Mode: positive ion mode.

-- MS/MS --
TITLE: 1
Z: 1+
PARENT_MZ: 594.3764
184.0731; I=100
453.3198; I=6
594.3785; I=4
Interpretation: A weak lead: PC 21:1;O, C29H56NO9P, [M+H]+. Retention 3.7 min. Collision energy 30.
Fragment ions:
  184.0731 = C5H15NO4P+
  453.3198 = C26H45O6+
  594.3785 = C29H57NO9P+ (precursor)

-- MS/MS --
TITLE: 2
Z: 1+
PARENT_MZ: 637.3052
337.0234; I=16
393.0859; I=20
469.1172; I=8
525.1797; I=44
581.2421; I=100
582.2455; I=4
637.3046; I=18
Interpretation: Best ion formula, uncertain: C33H51O8P2+. Retention 3.7 min. Collision energy 30.
Structure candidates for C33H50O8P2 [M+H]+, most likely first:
  CC(C)(C)c1ccc(OP2(=O)OCC3(CO2)COP(=O)(Oc2ccc(C(C)(C)C)cc2C(C)(C)C)OC3)c(C(C)(C)C)c1, p=0.47
  something else, p=0.53
Fragment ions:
  337.0234 = C11H15O8P2+
  393.0859 = C15H23O8P2+
  469.1172 = C21H27O8P2+
  525.1797 = C25H35O8P2+
  581.2421 = C29H43O8P2+
  637.3046 = C33H51O8P2+ (precursor)

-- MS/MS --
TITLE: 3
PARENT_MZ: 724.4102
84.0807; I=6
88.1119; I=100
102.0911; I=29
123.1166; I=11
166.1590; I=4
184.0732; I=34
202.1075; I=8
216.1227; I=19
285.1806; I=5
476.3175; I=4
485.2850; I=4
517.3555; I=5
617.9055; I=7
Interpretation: By mass alone: 123.1166 C9H15+, 102.0911 C5H12NO+, 88.1119 C5H14N+, 84.0807 C5H10N+. Retention 3.7 min. Collision energy 30.

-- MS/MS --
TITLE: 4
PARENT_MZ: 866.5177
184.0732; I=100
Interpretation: Best ion formula, uncertain: C46H77NO12P+. Retention 3.7 min. Collision energy 30.
Structure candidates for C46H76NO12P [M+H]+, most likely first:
  CCC=CCC(O)C=CC=CC=CC=CC(O)C(O)CCCC(=O)OCC(COP(=O)([O-])OCC[N+](C)(C)C)OC(=O)CCCCCCCCc1oc(CCC)c(C)c1C, p=0.22
  CCC=CCC(O)C=CC=CC=CC=CC(O)C(O)CCCC(=O)OC(COC(=O)CCCCCCCCc1oc(CCC)c(C)c1C)COP(=O)([O-])OCC[N+](C)(C)C, p=0.20
  something else, p=0.58
Fragment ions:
  184.0732 = C5H15NO4P+

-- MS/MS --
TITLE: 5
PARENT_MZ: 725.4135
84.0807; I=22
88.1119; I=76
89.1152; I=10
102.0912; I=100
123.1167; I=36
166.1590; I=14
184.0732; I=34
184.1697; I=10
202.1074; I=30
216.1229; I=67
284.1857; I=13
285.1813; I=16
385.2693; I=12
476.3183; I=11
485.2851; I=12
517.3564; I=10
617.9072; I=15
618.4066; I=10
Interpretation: By mass alone: 166.1590 C11H20N+, 123.1167 C9H15+, 102.0912 C5H12NO+, 88.1119 C5H14N+, 84.0807 C5H10N+. Ranked ion formulas (unconfirmed): C42H58N2NaO7+, score 0.16. The spectrum may be mixed. Retention 3.7 min. Collision energy 30.

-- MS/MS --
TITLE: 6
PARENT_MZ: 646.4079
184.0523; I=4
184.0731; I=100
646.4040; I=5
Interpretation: Best ion formula, uncertain: C33H61NO9P+. Retention 3.7 min. Collision energy 30.
Fragment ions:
  184.0731 = C5H15NO4P+
  646.4040 = C33H61NO9P+ (precursor)

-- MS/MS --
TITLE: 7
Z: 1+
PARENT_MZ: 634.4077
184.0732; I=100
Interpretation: A weak lead: PC 24:2;O, C32H60NO9P, [M+H]+. Retention 3.7 min. Collision energy 30.
Fragment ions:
  184.0732 = C5H15NO4P+

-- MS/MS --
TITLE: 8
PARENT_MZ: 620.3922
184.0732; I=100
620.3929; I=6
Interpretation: Best ion formula, uncertain: C31H59NO9P+. Retention 3.7 min. Collision energy 30.
Fragment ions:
  184.0732 = C5H15NO4P+
  620.3929 = C31H59NO9P+ (precursor)

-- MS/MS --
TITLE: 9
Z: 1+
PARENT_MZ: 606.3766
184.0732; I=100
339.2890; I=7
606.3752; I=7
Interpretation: Likely formula C30H56NO9P ([M+H]+, ion C30H57NO9P+). Class: Glycerophospholipids. Retention 3.7 min. Collision energy 30.
Fragment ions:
  184.0732 = C5H15NO4P+
  339.2890 = C21H39O3+
  606.3752 = C30H57NO9P+ (precursor)

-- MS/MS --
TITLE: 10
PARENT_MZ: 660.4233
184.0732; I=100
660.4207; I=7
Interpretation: A weak lead: PS 28:1, C34H64NO10P, [M+H-H2O]+. A better scan would help confirm this. The spectrum may be mixed. Retention 3.7 min. Collision energy 30.
Fragment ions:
  184.0732 = C5H15NO4P+
  660.4207 = C34H63NO9P+ (precursor)

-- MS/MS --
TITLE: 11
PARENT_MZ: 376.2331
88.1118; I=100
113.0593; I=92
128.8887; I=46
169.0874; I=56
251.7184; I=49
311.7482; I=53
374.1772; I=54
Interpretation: Best ion formula, uncertain: C18H34NO7+. A better scan would help confirm this. Retention 3.7 min. Collision energy 30.
Fragment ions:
  88.1118 = C5H14N+
  113.0593 = C6H9O2+
  169.0874 = C12H11N+•

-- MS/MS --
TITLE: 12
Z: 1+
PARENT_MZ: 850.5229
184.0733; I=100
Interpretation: Best ion formula, uncertain: C46H77NO11P+. Retention 3.7 min. Collision energy 30.
Fragment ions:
  184.0733 = C5H15NO4P+

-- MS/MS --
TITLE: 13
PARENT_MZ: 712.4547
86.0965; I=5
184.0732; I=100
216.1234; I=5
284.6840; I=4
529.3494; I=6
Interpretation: A weak lead: PS O-32:5, C38H66NO9P, [M+H]+. The spectrum may be mixed. Retention 3.7 min. Collision energy 30.
Fragment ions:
  86.0965 = C5H12N+
  184.0732 = C5H15NO4P+
  216.1234 = C10H18NO4+
  529.3494 = C25H54O9P+

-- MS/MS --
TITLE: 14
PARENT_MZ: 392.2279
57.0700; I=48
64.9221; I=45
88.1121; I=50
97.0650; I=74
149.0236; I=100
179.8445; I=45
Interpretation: Best ion formula, uncertain: C18H34NO8+. A better scan would help confirm this. Retention 3.7 min. Collision energy 30.
Fragment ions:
  57.0700 = C4H9+
  88.1121 = C5H14N+
  97.0650 = C6H9O+
  149.0236 = C8H5O3+

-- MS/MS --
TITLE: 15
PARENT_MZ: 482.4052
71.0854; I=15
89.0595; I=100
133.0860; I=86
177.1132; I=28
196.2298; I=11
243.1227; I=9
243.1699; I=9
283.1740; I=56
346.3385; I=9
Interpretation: Likely formula C25H52O7 ([M+NH4]+, ion C25H56NO7+). Class: Organooxygen compounds. Retention 3.6 min. Collision energy 30.
Structure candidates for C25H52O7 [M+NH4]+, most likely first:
  CCCCCCCCCCCCCOCCOCCOCCOCCOCCOCCO, p=0.27
  CCCCCCCCCCCC(C)OCCOCCOCCOCCOCCOCCO (in silico), p=0.08
  something else, p=0.65
Fragment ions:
  71.0854 = C5H11+
  283.1740 = C12H27O7+

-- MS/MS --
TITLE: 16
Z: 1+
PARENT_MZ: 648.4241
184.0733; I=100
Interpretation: Best ion formula, uncertain: C33H63NO9P+. A better scan would help confirm this. Retention 3.7 min. Collision energy 30.
Fragment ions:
  184.0733 = C5H15NO4P+

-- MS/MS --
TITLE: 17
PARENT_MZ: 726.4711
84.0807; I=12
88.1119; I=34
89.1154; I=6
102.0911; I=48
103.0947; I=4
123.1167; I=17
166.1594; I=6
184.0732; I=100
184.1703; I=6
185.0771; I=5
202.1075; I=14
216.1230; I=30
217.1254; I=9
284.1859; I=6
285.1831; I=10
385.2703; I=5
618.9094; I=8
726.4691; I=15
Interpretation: By mass alone: 123.1167 C9H15+, 102.0911 C5H12NO+, 88.1119 C5H14N+, 84.0807 C5H10N+. The spectrum may be mixed. Retention 3.7 min. Collision energy 30.

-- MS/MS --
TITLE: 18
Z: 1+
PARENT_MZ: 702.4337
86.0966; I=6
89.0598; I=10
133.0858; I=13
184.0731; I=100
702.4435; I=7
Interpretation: Best ion formula, uncertain: C34H66NNaO10P+. Another ion of the same compound would help confirm this. The spectrum may be mixed. Retention 3.7 min. Collision energy 30.
Fragment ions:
  86.0966 = C5H12N+

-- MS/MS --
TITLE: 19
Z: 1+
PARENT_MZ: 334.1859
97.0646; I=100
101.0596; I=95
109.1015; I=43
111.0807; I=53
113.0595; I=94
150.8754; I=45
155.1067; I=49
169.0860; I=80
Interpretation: The ion is C15H28NO7+. A better scan would help confirm this. Retention 3.7 min. Collision energy 30.
Fragment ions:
  97.0646 = C6H9O+
  101.0596 = C5H9O2+
  109.1015 = C8H13+
  111.0807 = C7H11O+
  113.0595 = C6H9O2+
  155.1067 = C9H15O2+
  169.0860 = C9H13O3+

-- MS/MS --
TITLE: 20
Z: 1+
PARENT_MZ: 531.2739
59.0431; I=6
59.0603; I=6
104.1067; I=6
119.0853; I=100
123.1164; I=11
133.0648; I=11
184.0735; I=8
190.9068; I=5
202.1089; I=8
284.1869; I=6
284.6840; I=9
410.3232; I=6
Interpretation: By mass alone: 123.1164 C9H15+, 119.0853 C9H11+, 104.1067 C5H14NO+, 59.0603 C2H7N2+. The spectrum may be mixed. Retention 3.7 min. Collision energy 30.

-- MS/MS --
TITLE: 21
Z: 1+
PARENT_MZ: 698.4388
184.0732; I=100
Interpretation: Best ion formula, uncertain: C35H66NNaO9P+. Another ion of the same compound would help confirm this. Retention 3.7 min. Collision energy 30.

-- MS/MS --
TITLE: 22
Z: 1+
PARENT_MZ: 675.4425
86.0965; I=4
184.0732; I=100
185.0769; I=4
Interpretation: Best ion formula, uncertain: C35H65NO9P+. Class: Glycerophospholipids. The selected precursor is its M+1 isotope peak. Retention 3.7 min. Collision energy 30.

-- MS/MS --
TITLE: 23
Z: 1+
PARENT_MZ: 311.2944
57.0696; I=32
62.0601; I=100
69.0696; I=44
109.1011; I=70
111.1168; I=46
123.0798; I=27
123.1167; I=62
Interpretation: The ion is C20H39O2+. Retention 3.7 min. Collision energy 30.
Fragment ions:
  57.0696 = C4H9+
  69.0696 = C5H9+
  109.1011 = C8H13+
  111.1168 = C8H15+
  123.0798 = C8H11O+
  123.1167 = C9H15+

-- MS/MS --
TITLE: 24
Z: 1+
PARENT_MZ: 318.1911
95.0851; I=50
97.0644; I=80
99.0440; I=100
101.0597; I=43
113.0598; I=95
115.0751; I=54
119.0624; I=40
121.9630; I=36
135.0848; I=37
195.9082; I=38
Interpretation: Best ion formula, uncertain: C15H28NO6+. Retention 3.7 min. Collision energy 30.
Fragment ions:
  95.0851 = C7H11+
  97.0644 = C6H9O+
  99.0440 = C5H7O2+
  101.0597 = C5H9O2+
  113.0598 = C6H9O2+
  115.0751 = C6H11O2+

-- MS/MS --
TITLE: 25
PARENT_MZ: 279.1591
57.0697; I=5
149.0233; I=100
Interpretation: The ion is C16H23O4+. Class: Benzene and substituted derivatives. A better scan would help confirm this. The spectrum may be mixed. Retention 3.7 min. Collision energy 30.
Structure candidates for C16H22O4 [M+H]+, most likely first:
  Dibutyl phthalate, CCCCOC(=O)c1ccccc1C(=O)OCCCC, p=0.23
  Diisobutyl phthalate, CC(C)COC(=O)c1ccccc1C(=O)OCC(C)C, p=0.11
  Octyl hydrogen phthalate, CCCCCCCCOC(=O)c1ccccc1C(=O)O, p=0.09
  MEHP, CCCCC(CC)COC(=O)c1ccccc1C(=O)O, p=0.04
  something else, p=0.53
Fragment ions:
  57.0697 = C4H9+
  149.0233 = C8H5O3+

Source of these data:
Source: Caenorhabditis elegans
Instrument: Thermo Orbitrap ID-X Tribrid
Material: whole worms (day 1 adults)
Medium: NGM plates with OP50, 51 mM NaCl
Method: positive mode lipidomics, C18
Time: day 1 adult
Genotype: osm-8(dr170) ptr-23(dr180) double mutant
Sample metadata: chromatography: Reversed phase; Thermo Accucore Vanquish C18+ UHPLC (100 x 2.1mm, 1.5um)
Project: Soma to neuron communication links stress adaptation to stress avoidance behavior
